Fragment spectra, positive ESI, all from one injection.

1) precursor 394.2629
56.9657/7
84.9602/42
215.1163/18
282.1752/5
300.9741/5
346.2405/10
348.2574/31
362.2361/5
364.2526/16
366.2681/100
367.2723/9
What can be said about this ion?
Neutral losses: CO to 366.2681, CH2O2 to 348.2574. The spectrum may be mixed. Retention 650 s. Energy setting: 40.

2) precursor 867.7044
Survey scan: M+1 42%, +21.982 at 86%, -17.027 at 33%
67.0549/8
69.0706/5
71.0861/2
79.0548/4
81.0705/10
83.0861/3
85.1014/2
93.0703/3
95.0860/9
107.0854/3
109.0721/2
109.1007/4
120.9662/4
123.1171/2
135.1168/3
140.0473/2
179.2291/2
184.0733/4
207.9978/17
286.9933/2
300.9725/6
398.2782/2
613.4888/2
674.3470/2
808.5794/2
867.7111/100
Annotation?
Likely formula C53H96O7 ([M+Na]+, ion C53H96NaO7+). (p = 0.74). Retention 653 s. Energy setting: 40.
Assigned peaks: 867.7111 precursor; 207.9978 C7H5NaO6+•; 184.0733 C9H12O4+•; 140.0473 C7H8O3+•; 135.1168 C10H15+; 123.1171 C9H15+; 109.1007 C8H13+; 107.0854 C8H11+; 95.0860 C7H11+; 93.0703 C7H9+; 85.1014 C6H13+; 83.0861 C6H11+; 81.0705 C6H9+; 79.0548 C6H7+; 71.0861 C5H11+; 69.0706 C5H9+; 67.0549 C5H7+

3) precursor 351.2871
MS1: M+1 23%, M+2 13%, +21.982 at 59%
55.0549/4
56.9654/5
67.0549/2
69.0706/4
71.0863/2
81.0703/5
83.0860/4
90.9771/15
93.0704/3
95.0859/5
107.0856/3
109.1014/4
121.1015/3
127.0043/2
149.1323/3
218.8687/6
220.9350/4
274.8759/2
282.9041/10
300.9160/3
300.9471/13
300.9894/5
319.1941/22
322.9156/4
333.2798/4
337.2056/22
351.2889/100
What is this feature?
By mass alone: 149.1323 C11H17+, 121.1015 C9H13+, 109.1014 C8H13+, 107.0856 C8H11+, 95.0859 C7H11+, 93.0704 C7H9+, 83.0860 C6H11+, 81.0703 C6H9+, 71.0863 C5H11+, 69.0706 C5H9+, 67.0549 C5H7+, 55.0549 C4H7+. Retention 652 s. Energy setting: 40.

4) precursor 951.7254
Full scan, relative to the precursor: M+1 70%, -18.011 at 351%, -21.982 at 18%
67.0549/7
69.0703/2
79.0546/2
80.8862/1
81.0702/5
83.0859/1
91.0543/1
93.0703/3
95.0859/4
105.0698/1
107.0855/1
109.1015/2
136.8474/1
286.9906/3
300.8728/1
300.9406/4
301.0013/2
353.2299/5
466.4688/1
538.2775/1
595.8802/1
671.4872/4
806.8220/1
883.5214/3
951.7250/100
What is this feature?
Best ion formula, uncertain: C57H100NaO9+. Retention 652 s. Energy setting: 40.
Assigned peaks: 951.7250 precursor; 671.4872 C39H68NaO7+; 353.2299 C18H34NaO5+; 109.1015 C8H13+; 107.0855 C8H11+; 105.0698 C8H9+; 95.0859 C7H11+; 93.0703 C7H9+; 91.0543 C7H7+; 83.0859 C6H11+; 81.0702 C6H9+; 79.0546 C6H7+; 69.0703 C5H9+; 67.0549 C5H7+

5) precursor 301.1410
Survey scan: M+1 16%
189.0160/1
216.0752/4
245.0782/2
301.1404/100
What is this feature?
The ion is C16H22NaO4+. Retention 652 s. Energy setting: 40.

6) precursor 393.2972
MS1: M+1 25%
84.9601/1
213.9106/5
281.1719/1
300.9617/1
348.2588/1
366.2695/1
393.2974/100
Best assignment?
The ion is C22H42NaO4+. A better scan would help confirm this. Retention 650 s. Energy setting: 40.

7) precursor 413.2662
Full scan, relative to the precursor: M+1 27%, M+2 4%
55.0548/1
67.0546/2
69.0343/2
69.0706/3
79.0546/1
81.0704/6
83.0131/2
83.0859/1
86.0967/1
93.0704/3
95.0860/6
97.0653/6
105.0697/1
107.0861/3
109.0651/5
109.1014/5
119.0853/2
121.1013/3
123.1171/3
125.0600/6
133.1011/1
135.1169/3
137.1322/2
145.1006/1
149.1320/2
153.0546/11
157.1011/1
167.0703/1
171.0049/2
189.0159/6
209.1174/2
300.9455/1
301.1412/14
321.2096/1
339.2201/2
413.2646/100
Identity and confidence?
By mass alone: 157.1011 C12H13+, 135.1169 C10H15+, 133.1011 C10H13+, 125.0600 C7H9O2+, 123.1171 C9H15+, 121.1013 C9H13+, 109.1014 C8H13+, 109.0651 C7H9O+, 107.0861 C8H11+, 105.0697 C8H9+, 97.0653 C6H9O+, 95.0860 C7H11+, 93.0704 C7H9+, 86.0967 C5H12N+, 83.0859 C6H11+, 83.0131 C4H3O2+, 81.0704 C6H9+, 79.0546 C6H7+, 69.0706 C5H9+, 69.0343 C4H5O+, 67.0546 C5H7+, 55.0548 C4H7+. Tentative formulas, best first: C19H42O7P+, score 0.41; C24H38NaO4+, score 0.22. Retention 651 s. Energy setting: 40.

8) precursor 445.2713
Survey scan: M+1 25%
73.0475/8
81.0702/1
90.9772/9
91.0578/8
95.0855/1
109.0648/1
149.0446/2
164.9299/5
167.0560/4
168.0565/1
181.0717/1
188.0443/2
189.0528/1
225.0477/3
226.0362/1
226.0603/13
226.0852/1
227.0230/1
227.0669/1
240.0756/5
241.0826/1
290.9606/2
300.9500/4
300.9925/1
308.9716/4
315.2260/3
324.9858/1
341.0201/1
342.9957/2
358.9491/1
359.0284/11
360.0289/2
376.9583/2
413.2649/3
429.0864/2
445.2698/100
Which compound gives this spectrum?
Reads as siloxane background ion. (p = 0.95). Retention 650 s. Energy setting: 40.

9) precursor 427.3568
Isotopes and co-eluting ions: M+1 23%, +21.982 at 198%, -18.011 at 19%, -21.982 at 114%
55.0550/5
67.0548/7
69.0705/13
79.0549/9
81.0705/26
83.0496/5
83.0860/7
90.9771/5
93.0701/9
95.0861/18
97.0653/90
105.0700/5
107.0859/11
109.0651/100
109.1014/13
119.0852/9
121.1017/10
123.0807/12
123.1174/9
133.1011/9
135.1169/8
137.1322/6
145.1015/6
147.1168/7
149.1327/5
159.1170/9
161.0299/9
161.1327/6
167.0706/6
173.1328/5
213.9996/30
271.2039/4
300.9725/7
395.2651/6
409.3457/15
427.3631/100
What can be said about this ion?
By mass alone: 173.1328 C13H17+, 161.1327 C12H17+, 159.1170 C12H15+, 149.1327 C11H17+, 147.1168 C11H15+, 145.1015 C11H13+, 135.1169 C10H15+, 133.1011 C10H13+, 123.1174 C9H15+, 123.0807 C8H11O+, 121.1017 C9H13+, 109.1014 C8H13+, 109.0651 C7H9O+, 107.0859 C8H11+, 105.0700 C8H9+, 97.0653 C6H9O+, 95.0861 C7H11+, 93.0701 C7H9+, 83.0860 C6H11+, 81.0705 C6H9+, 79.0549 C6H7+, 69.0705 C5H9+, 67.0548 C5H7+, 55.0550 C4H7+. Retention 651 s. Energy setting: 40.

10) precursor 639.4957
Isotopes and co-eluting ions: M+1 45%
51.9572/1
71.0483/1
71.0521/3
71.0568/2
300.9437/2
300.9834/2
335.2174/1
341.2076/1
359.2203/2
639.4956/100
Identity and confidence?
Best ion formula, uncertain: C39H68NaO5+. Another ion of the same compound would help confirm this. Retention 651 s. Energy setting: 40.

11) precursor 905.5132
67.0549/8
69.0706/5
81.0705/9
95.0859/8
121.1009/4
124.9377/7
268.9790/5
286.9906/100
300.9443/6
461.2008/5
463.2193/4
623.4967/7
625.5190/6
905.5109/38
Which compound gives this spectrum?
By mass alone: 95.0859 C7H11+, 81.0705 C6H9+, 69.0706 C5H9+, 67.0549 C5H7+. The spectrum may be mixed. Retention 653 s. Energy setting: 40.

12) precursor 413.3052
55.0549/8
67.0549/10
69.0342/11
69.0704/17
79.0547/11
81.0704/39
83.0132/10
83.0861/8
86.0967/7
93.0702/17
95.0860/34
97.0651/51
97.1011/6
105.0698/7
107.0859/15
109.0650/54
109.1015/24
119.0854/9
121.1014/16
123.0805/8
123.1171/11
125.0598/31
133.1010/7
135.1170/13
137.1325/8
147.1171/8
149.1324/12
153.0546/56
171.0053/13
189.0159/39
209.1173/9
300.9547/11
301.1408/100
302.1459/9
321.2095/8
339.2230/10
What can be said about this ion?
Likely formula C27H40O3 ([M+H]+, ion C27H41O3+). (p = 0.75) The spectrum may be mixed. Retention 650 s. Energy setting: 40.
Assigned peaks: 209.1173 C12H17O3+; 153.0546 C8H9O3+; 149.1324 C11H17+; 147.1171 C11H15+; 137.1325 C10H17+; 135.1170 C10H15+; 133.1010 C10H13+; 125.0598 C7H9O2+; 123.1171 C9H15+; 123.0805 C8H11O+; 121.1014 C9H13+; 119.0854 C9H11+; 109.1015 C8H13+; 109.0650 C7H9O+; 107.0859 C8H11+; 105.0698 C8H9+; 97.1011 C7H13+; 97.0651 C6H9O+; 95.0860 C7H11+; 93.0702 C7H9+; 83.0861 C6H11+; 83.0132 C4H3O2+; 81.0704 C6H9+; 79.0547 C6H7+; 69.0704 C5H9+; 69.0342 C4H5O+; 67.0549 C5H7+; 55.0549 C4H7+
Possible structures for C27H40O3 [M+H]+ (probability): Testosterone cypionate, CC12CCC(=O)C=C1CCC1C2CCC2(C)C(OC(=O)CCC3CCCC3)CCC12 8%; CC(=CCCC(C)C1CCC2C3CCC4=CC(=O)CCC4(C)C3CCC12C)C(=O)O 4%; none of these 88%

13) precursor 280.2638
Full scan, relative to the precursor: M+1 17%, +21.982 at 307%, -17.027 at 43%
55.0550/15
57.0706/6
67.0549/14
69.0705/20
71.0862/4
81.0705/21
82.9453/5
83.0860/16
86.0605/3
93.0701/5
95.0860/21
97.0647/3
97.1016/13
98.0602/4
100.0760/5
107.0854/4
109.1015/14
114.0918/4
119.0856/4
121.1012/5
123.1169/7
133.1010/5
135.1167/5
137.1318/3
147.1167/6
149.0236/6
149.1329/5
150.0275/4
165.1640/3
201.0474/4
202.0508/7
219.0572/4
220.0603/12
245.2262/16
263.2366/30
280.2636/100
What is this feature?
The ion is C18H34NO+. Class: Fatty Acyls. (p = 1.00). Retention 650 s. Energy setting: 40.
Assigned peaks: 280.2636 precursor; 245.2262 C18H29+; 165.1640 C12H21+; 149.1329 C11H17+; 147.1167 C11H15+; 135.1167 C10H15+; 133.1010 C10H13+; 123.1169 C9H15+; 121.1012 C9H13+; 119.0856 C9H11+; 114.0918 C6H12NO+; 109.1015 C8H13+; 107.0854 C8H11+; 100.0760 C5H10NO+; 98.0602 C5H8NO+; 97.1016 C7H13+; 97.0647 C6H9O+; 95.0860 C7H11+; 93.0701 C7H9+; 86.0605 C4H8NO+; 83.0860 C6H11+; 81.0705 C6H9+; 71.0862 C5H11+; 69.0705 C5H9+; 67.0549 C5H7+; 57.0706 C4H9+; 55.0550 C4H7+

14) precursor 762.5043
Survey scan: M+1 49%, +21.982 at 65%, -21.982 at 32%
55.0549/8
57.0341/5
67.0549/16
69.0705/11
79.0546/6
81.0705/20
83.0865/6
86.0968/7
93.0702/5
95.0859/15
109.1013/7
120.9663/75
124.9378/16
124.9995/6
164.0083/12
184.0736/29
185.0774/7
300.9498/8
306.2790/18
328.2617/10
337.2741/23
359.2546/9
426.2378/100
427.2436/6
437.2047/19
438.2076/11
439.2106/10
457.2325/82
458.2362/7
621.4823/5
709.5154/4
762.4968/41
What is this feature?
Best ion formula, uncertain: C41H74NNaO8P+. (p = 0.71). Retention 652 s. Energy setting: 40.
Assigned peaks: 457.2325 C21H39NaO7P+; 426.2378 C20H38NNaO5P+; 337.2741 C21H37O3+; 328.2617 C20H35NNaO+; 306.2790 C20H36NO+; 164.0083 C2H8NNaO4P+; 109.1013 C8H13+; 95.0859 C7H11+; 93.0702 C7H9+; 86.0968 C5H12N+; 83.0865 C6H11+; 81.0705 C6H9+; 79.0546 C6H7+; 69.0705 C5H9+; 67.0549 C5H7+; 57.0341 C3H5O+; 55.0549 C4H7+

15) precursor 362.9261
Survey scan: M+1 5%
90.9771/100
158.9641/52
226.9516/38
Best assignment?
Reads as inorganic or metal-containing ion. (p = 0.80). Retention 650 s. Energy setting: 40.

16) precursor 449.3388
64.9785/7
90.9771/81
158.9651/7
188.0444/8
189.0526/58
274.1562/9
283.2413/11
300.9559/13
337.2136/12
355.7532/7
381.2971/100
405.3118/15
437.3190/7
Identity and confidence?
The ion is C29H46NaO2+. Another ion of the same compound would help confirm this. The spectrum may be mixed. Retention 650 s. Energy setting: 40.

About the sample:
Organism or sample type: Triticum aestivum
Mass spectrometer: Thermo Q Exactive HF-X Orbitrap
Run details: method: positive polarity, C18; extract: 80% methanol; material: grain; strain: Zhoumai 22; sample source: wheat grains; chromatography: Reversed phase; Thermo Hypersil GOLD C18 (100 x 2.1mm, 1.9um)
Project: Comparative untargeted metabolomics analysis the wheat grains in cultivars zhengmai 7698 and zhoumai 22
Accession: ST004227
